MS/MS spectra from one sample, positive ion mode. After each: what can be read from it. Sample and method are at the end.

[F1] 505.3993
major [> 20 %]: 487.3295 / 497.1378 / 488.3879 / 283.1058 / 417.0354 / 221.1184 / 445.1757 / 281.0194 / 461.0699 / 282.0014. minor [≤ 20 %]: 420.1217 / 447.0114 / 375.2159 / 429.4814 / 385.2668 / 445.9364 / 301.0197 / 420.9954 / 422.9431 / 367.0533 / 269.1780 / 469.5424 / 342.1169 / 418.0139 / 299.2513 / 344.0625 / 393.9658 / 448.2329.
Best ion formula, uncertain: C30H53N2O4+. A better scan would help confirm this. Much of the strong signal is not assigned to this ion. Elutes at 979 s.

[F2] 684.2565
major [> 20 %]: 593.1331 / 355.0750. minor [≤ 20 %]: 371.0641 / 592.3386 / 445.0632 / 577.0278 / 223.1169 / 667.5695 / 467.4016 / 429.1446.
Likely siloxane background ion. A better scan would help confirm this. Elutes at 1005 s.

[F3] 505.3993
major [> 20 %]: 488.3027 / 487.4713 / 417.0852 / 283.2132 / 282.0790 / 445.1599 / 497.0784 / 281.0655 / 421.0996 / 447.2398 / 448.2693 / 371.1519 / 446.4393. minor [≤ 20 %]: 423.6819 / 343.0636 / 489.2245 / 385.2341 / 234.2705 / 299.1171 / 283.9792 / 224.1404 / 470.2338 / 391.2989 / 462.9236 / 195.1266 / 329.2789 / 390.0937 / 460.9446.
Best ion formula, uncertain: C30H53N2O4+. A better scan would help confirm this. Much of the strong signal is not assigned to this ion. Elutes at 959 s.

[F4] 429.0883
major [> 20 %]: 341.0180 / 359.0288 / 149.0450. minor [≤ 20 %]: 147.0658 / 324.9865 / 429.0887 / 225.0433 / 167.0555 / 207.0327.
Likely siloxane background ion. Elutes at 981 s.

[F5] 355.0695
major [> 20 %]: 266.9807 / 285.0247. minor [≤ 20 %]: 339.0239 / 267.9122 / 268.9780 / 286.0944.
Likely siloxane background ion. A better scan would help confirm this. Elutes at 956 s.

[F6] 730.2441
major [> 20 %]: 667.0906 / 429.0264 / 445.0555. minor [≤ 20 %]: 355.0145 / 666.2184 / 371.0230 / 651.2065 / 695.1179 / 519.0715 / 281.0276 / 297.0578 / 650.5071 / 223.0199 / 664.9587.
Likely siloxane background ion. A better scan would help confirm this. Elutes at 983 s.

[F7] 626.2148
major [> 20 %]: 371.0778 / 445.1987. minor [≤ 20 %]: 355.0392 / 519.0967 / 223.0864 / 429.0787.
Likely siloxane background ion. A better scan would help confirm this. Elutes at 983 s.

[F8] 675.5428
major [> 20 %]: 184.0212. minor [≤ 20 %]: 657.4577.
Best ion formula, uncertain: C37H76N2O6P+. A better scan would help confirm this. Much of the strong signal is not assigned to this ion. Elutes at 963 s.

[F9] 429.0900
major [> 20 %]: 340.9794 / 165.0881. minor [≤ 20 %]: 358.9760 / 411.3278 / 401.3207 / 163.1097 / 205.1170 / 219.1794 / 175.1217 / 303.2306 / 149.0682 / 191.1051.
Likely siloxane background ion. A better scan would help confirm this. Elutes at 953 s.

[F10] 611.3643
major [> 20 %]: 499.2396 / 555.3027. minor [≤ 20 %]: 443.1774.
Best ion formula, uncertain: C40H52O3P+. Elutes at 949 s.
Ranked candidates for C40H51O3P [M+H]+: CC(C)(C)c1ccc(OP(Oc2ccc(-c3ccccc3)cc2)Oc2ccc(C(C)(C)C)cc2C(C)(C)C)c(C(C)(C)C)c1 (in silico), p=10%; none of these, p=90%
Peak assignments: 555.3027 = C36H44O3P+ loss of C4H8; 499.2396 = C32H36O3P+; 443.1774 = C28H28O3P+

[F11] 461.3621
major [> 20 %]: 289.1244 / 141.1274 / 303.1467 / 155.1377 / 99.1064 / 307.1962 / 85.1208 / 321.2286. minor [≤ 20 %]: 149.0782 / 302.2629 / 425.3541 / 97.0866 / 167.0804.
The ion is C29H49O4+. A better scan would help confirm this. Much of the strong signal is not assigned to this ion. Elutes at 972 s.

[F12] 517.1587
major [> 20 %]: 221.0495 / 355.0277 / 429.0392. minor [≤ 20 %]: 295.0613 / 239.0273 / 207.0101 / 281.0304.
Likely siloxane background ion. A better scan would help confirm this. Elutes at 933 s.

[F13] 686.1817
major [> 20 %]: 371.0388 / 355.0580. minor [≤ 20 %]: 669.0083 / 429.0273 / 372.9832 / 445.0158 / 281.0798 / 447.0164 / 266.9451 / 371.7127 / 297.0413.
Likely siloxane background ion. A better scan would help confirm this. Elutes at 970 s.

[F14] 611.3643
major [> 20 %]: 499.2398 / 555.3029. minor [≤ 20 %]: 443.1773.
Best ion formula, uncertain: C40H52O3P+. Class: Benzene and substituted derivatives. Elutes at 996 s.
Ranked candidates for C40H51O3P [M+H]+: CC(C)(C)c1ccc(OP(Oc2ccc(-c3ccccc3)cc2)Oc2ccc(C(C)(C)C)cc2C(C)(C)C)c(C(C)(C)C)c1 (in silico), p=10%; none of these, p=90%
Peak assignments: 555.3029 = C36H44O3P+ loss of C4H8; 499.2398 = C32H36O3P+; 443.1773 = C28H28O3P+

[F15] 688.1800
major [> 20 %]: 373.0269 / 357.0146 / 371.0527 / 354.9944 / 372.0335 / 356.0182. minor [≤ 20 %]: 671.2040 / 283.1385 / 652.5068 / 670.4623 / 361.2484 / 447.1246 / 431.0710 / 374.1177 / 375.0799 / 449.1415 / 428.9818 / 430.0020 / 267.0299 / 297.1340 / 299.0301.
Likely siloxane background ion. A better scan would help confirm this. Elutes at 973 s.

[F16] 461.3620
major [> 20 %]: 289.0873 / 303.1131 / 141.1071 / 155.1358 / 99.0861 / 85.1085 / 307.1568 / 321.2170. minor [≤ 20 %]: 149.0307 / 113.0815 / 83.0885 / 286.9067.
Best ion formula, uncertain: C29H49O4+. A better scan would help confirm this. Much of the strong signal is not assigned to this ion. Elutes at 1000 s.

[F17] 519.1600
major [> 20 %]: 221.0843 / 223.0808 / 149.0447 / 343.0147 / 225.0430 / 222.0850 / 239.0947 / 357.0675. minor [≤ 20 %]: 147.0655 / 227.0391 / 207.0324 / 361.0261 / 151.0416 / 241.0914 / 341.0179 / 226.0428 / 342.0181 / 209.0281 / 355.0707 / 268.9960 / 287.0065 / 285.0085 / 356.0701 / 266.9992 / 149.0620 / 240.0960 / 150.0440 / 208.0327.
Likely siloxane background ion. Elutes at 936 s.

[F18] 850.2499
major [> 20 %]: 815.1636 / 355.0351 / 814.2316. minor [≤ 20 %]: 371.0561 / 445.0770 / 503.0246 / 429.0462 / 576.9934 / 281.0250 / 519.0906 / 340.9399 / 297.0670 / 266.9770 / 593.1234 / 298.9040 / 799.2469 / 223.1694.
Likely siloxane background ion. A better scan would help confirm this. Elutes at 945 s.

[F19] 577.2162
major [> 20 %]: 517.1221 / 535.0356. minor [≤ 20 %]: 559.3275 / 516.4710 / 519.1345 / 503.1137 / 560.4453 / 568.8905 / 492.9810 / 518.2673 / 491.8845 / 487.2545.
Likely siloxane background ion. A better scan would help confirm this. Elutes at 938 s.

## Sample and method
MS platform: LTQ Velos ETD
Run type: pooled QC
Method: lipidomics LC-MS/MS positive mode
Data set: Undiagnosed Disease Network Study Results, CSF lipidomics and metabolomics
